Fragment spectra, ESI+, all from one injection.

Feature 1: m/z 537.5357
++++ (> 50 %) at m/z 282.2803 [C18H36NO+].
+++ (20–50 %) at m/z 283.2833	299.3078 [C18H39N2O+].
++ (5–20 %) at m/z 281.2957 [C18H37N2+]	537.5374 [C34H69N2O2+ precursor].
+ (≤ 5 %) at m/z 300.3100.
Assignment: [M+H]+ of C34H68N2O2; a weak lead is N-[2-(hexadecanoylamino)ethyl]hexadecanamide, CCCCCCCCCCCCCCCC(=O)NCCNC(=O)CCCCCCCCCCCCCCC or something close to it. Class: Fatty Acyls. Estimated probability 0.68. Retention time: 11.9 min.
Candidates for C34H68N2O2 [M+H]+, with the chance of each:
  N-[2-(hexadecanoylamino)ethyl]hexadecanamide, CCCCCCCCCCCCCCCC(=O)NCCNC(=O)CCCCCCCCCCCCCCC 0.68
  something else 0.32

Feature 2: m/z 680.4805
++++ (> 50 %) at m/z 495.2687 [C30H40O4P+ (loss of C12H27N)]	551.3282 [C34H48O4P+ (loss of C8H19N)]	607.3910 [C38H56O4P+ (loss of C4H11N)]	663.4554 [C42H64O4P+ (loss of NH3)].
+++ (20–50 %) at m/z 496.2697	552.3322	608.3980	664.4598.
++ (5–20 %) at m/z 439.2039 [C26H32O4P+]	497.2724	553.3373	609.3977	665.4608.
Assignment: Likely Tris(2,4-di-tert-butylphenyl)phosphate, CC(C)(C)c1ccc(OP(=O)(Oc2ccc(C(C)(C)C)cc2C(C)(C)C)Oc2ccc(C(C)(C)C)cc2C(C)(C)C)c(C(C)(C)C)c1 (C42H63O4P, [M+NH4]+). Class: Organic phosphoric acids and derivatives. Estimated probability 0.80. Retention time: 11.8 min.
Candidates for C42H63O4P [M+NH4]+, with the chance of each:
  Tris(2,4-di-tert-butylphenyl)phosphate, CC(C)(C)c1ccc(OP(=O)(Oc2ccc(C(C)(C)C)cc2C(C)(C)C)Oc2ccc(C(C)(C)C)cc2C(C)(C)C)c(C(C)(C)C)c1 0.80
  something else 0.20

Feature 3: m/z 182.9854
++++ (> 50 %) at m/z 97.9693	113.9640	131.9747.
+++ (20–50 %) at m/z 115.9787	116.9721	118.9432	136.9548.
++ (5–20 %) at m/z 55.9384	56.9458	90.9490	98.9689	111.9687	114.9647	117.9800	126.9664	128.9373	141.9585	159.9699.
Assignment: Reads as inorganic or metal-containing ion. Estimated probability 0.80. Retention time: 13.4 min.

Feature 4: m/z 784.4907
++++ (> 50 %) at m/z 784.4879 [C43H72NNaO8P+ precursor].
+++ (20–50 %) at m/z 599.5052.
++ (5–20 %) at m/z 263.2362 [C16H32NaO+]	305.2449 [C18H34NaO2+]	325.2136	337.2706	439.2218	504.2481 [C25H40NNaO6P+]	600.5072	641.5156	642.5128.
+ (≤ 5 %) at m/z 167.9788	361.2747	601.5081.
Assignment: Tentative composition C43H72NNaO8P+. This ion alone may not settle the call. Estimated probability 0.55. Retention time: 13.0 min.

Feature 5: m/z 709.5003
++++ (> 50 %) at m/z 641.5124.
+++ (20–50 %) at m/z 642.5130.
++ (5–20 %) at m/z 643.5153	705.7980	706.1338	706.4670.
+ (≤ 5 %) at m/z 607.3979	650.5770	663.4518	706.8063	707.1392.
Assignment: Ranked ion formulas (unconfirmed): C37H74O10P+ (score 0.09, explains 56%). Retention time: 12.0 min.

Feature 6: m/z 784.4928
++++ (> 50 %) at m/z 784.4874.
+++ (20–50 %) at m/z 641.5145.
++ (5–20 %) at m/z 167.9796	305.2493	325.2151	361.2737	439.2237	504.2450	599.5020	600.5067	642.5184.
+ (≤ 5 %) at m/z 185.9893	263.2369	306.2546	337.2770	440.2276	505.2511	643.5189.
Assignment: Unassigned. Retention time: 11.6 min.

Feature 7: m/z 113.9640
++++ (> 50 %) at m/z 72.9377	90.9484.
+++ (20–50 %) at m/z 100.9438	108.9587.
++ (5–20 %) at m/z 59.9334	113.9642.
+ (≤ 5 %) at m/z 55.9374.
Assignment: Reads as inorganic or metal-containing ion. Estimated probability 0.80. Retention time: 13.3 min.

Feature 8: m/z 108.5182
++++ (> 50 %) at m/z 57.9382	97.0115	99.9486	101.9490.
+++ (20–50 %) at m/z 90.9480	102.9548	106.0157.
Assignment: Reads as inorganic or metal-containing ion. This scan alone may not settle the call. Estimated probability 0.65. Retention time: 13.2 min.

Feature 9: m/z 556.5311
++++ (> 50 %) at m/z 264.2693 [C18H34N+].
+++ (20–50 %) at m/z 252.2701 [C17H34N+]	265.2690	282.2792 [C18H36NO+]	300.2903 [C18H38NO2+]	538.5208 [C34H68NO3+ (loss of H2O)].
++ (5–20 %) at m/z 256.2666 [C16H34NO+]	283.2830	301.2943	318.3022 [C18H40NO3+]	520.5113 [C34H66NO2+ (loss of 2 H2O)]	539.5240	556.5308 [C34H70NO4+ precursor].
+ (≤ 5 %) at m/z 60.0469	253.2728	300.2474	319.3073.
Assignment: A weak lead: Cer 34:0;O3, C34H69NO4, [M+H]+. Estimated probability 0.59. Retention time: 11.0 min.

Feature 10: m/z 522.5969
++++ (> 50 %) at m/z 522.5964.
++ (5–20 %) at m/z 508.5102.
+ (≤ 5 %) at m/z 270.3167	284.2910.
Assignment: Tentative composition C36H76N+. Retention time: 11.3 min.

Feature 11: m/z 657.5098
++++ (> 50 %) at m/z 657.5078.
++ (5–20 %) at m/z 319.2243 [C18H32NaO3+]	339.2894.
+ (≤ 5 %) at m/z 320.2285	321.2421 [C18H34NaO3+]	337.2739	341.2073	513.3641	655.5016.
Assignment: C39H70NaO6+; most likely C39H70O6 as [M+Na]+. No structure assigned. Estimated probability 0.93. Retention time: 11.1 min.

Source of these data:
Source given for the study: food metagenome
Acquired on: maXis
Material: food
Method: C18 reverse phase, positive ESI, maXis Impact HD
Extract: ethanol-water
Dataset: GFOP - Food - Plate1-26;28
MassIVE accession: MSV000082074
